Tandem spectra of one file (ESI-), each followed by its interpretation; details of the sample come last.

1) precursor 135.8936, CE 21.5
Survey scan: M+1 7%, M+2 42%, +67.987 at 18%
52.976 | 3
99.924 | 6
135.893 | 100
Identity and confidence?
Likely inorganic or metal-containing ion. A better scan would help confirm this. Estimated probability 0.78. Retention 6.1 min.

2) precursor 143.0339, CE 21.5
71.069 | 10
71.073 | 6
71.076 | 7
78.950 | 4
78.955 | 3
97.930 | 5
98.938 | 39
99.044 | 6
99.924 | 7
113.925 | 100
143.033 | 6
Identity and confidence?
Likely inorganic or metal-containing ion. Estimated probability 0.80. The spectrum may be mixed. Retention 6.1 min.

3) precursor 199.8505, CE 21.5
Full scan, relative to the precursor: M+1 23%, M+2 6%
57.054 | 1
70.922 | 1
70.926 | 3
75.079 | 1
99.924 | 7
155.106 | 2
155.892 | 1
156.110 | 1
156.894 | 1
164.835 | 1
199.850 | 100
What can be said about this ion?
Likely inorganic or metal-containing ion. Estimated probability 0.80. Retention 6.1 min.

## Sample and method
Species: Solanum lycopersicum
MS platform: Thermo Q Exactive Plus Orbitrap
This injection: treatment: control (no waterlogging); method: C30 reversed phase, negative mode; extract: isopropanol/chloroform/methanol lipid extraction; strain: Moneymaker; material: roots
Project: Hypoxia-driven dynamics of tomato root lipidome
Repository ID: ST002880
